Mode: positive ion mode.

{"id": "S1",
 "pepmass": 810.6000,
 "peak_list": [[146.9820, 76, "C2H5NaO4P+"], [184.0737, 5], [467.2537, 4, "C23H41NaO6P+"], [605.5513, 41, "C39H73O4+"], [627.5336, 100, "C39H72NaO4+ (C5H14NO4P lost)"], [751.5263, 59, "C41H77NaO8P+ (C3H9N lost)"], [810.6001, 35, "C44H86NNaO8P+ (precursor)"]]}
-> Ion formula probably C44H86NNaO8P+. This scan alone may not settle the call. Observed at 22.0 min.

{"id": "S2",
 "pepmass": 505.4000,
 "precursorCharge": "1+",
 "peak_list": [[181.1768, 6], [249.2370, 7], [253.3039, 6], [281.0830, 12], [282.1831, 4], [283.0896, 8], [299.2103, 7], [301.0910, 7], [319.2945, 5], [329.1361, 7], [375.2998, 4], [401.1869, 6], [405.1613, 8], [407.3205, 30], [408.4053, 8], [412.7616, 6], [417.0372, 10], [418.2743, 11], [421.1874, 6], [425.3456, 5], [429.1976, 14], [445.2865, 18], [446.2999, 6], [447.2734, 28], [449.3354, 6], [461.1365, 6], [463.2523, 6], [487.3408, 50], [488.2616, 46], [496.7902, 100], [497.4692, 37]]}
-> Ion formula probably C30H53N2O4+. This scan alone may not settle the call. Much of the strong signal is not assigned to this ion. Observed at 22.1 min.

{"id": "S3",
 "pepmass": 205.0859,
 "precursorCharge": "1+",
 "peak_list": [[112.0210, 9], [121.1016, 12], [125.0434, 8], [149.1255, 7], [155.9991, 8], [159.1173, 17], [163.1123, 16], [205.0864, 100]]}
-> Ion formula probably C12H13O3+. This scan alone may not settle the call. Observed at 22.1 min.

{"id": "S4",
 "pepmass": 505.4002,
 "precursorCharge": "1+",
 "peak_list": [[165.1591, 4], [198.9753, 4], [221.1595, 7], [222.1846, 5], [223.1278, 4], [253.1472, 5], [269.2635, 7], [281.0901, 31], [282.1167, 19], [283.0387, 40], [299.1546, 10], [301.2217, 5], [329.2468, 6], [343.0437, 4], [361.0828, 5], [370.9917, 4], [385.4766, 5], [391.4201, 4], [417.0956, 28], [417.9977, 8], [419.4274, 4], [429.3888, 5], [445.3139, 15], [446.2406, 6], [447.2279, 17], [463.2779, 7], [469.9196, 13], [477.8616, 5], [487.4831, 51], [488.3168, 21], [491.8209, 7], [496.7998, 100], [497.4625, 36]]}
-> Ion formula probably C30H53N2O4+. This scan alone may not settle the call. Much of the strong signal is not assigned to this ion. Observed at 22.3 min.

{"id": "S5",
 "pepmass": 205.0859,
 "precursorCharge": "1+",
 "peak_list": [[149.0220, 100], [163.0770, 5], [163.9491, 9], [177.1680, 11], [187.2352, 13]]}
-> Composition C12H13O3+; not identified further. This scan alone may not settle the call. Observed at 22.3 min.

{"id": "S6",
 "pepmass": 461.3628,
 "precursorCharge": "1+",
 "peak_list": [[149.0236, 100, "C8H5O3+"]]}
-> Ion formula probably C29H49O4+. Observed at 22.4 min.

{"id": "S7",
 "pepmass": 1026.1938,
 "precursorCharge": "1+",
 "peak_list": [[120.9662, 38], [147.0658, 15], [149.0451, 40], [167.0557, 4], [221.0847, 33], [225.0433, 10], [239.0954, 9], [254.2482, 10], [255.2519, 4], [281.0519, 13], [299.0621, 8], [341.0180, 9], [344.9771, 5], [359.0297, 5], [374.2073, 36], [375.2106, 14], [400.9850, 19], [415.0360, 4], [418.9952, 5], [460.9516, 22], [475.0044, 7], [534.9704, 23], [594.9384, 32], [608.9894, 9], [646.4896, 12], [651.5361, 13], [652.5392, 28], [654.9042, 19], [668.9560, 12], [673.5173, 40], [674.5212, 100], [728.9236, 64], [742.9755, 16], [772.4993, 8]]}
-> Small ions: 149.0451 C5H9O5+, 147.0658 C6H11O4+. No formula scored well. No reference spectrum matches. Observed at 22.6 min.

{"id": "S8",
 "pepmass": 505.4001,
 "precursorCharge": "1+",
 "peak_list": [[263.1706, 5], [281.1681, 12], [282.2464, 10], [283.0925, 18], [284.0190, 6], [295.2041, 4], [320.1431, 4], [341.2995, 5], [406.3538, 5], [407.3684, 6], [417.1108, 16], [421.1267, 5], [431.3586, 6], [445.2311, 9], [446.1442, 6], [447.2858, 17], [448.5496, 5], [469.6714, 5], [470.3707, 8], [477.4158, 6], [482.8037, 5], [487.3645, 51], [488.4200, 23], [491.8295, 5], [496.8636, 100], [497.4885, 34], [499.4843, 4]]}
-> Ion formula probably C30H53N2O4+. This scan alone may not settle the call. Much of the strong signal is not assigned to this ion. Observed at 22.6 min.

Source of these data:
Instrument: LTQ Velos ETD
Preparation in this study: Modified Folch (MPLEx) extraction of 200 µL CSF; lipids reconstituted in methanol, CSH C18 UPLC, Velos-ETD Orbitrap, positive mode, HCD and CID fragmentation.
Run type: pooled QC
Method: lipidomics LC-MS/MS positive mode
Dataset: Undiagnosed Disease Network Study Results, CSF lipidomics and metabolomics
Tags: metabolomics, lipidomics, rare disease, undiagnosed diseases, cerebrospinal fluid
